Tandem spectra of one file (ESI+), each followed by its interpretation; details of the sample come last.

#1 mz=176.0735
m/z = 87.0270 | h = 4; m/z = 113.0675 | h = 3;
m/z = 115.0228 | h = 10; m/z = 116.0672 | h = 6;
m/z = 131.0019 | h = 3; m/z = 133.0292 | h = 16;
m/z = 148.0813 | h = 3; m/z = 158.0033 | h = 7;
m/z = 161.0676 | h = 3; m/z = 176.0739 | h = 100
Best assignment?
Best ion formula, uncertain: C7H14NO2S+. This spectrum alone may not be enough to confirm it. Retention time: 1.5 min.

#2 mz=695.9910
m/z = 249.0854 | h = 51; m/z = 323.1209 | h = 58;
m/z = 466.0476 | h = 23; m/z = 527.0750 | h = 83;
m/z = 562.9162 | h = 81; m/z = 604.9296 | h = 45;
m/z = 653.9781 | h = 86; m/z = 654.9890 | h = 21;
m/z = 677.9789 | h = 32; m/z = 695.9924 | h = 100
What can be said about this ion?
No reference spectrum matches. No confident formula. Precursor loses H2O to 677.9789, C2H2O to 653.9781. Retention time: 1.2 min.

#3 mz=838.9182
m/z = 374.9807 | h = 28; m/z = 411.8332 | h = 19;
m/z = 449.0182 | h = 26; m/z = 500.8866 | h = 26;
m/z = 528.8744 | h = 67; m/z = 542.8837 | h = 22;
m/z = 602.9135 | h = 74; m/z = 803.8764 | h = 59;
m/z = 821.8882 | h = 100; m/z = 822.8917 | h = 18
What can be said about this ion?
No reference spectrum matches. No confident formula. Precursor loses NH3 to 821.8882, H2O + NH3 to 803.8764. Retention time: 1.5 min.

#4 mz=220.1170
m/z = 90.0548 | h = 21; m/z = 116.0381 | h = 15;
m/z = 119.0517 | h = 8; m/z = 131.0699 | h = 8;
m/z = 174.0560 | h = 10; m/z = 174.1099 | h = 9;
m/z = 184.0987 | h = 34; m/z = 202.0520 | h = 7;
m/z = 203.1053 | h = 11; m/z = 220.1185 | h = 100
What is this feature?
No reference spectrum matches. No confident formula. Precursor loses CH2O2 to 174.1099. By mass alone: 131.0699 C6H11O3+, 90.0548 C3H8NO2+. Retention time: 1.5 min.

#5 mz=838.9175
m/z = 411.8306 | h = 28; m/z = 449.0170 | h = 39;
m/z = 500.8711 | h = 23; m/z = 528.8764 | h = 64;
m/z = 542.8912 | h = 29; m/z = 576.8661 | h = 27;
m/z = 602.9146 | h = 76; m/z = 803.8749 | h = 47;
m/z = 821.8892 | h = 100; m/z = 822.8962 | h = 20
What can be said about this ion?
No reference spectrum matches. No confident formula. Precursor loses NH3 to 821.8892, H2O + NH3 to 803.8749. Retention time: 1.4 min.

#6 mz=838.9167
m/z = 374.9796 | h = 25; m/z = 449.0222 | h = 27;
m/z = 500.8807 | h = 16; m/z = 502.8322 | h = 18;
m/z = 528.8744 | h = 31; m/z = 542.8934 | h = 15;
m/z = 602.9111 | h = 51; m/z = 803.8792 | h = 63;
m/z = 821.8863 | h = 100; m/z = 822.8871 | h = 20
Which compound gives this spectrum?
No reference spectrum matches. No confident formula. Precursor loses NH3 to 821.8863, H2O + NH3 to 803.8792. Retention time: 1.5 min.

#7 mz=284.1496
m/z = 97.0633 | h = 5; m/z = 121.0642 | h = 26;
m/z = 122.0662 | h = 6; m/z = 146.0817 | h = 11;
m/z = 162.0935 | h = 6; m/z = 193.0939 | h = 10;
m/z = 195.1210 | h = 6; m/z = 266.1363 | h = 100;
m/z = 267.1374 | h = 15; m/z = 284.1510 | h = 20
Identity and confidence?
Ion C14H22NO5+, likely [M+H]+ of C14H21NO5; structure open. Retention time: 1.5 min.
Peaks:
  97.0633: C6H9O+
  121.0642: C8H9O+
  195.1210: C8H19O5+
  266.1363: C14H20NO4+
  284.1510: C14H22NO5+ (precursor)

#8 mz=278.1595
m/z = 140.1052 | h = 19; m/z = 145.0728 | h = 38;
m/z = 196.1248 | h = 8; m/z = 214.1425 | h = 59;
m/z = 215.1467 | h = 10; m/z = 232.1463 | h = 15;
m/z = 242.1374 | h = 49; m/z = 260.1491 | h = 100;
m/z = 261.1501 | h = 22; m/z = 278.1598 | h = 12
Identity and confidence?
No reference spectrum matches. Ranked ion formulas (unconfirmed): C12H24NO6+ (50% of fragment height). The first would be C12H23NO6 as [M+H]+. Under C12H24NO6+: peaks explained: 260.1491 C12H22NO5+, 242.1374 C12H20NO4+, 214.1425 C11H20NO3+. Precursor loses 2 H2O to 242.1374, CH2O2 + H2O to 214.1425. Retention time: 1.2 min.

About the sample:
Species: Homo sapiens
Acquired on: maXis impact HD
Study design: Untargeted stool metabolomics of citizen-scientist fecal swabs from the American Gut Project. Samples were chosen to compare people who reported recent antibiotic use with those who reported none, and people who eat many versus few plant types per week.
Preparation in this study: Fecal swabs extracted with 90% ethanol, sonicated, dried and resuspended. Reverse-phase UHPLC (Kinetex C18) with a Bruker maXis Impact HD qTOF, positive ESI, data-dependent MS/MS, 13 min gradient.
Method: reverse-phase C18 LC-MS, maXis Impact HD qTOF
Extract: 90% ethanol-water
Material: stool (fecal swab)
Project: American Gut Phase 1 - Metabolomics
Keywords: human, stool, fecal, metabolome
Accession: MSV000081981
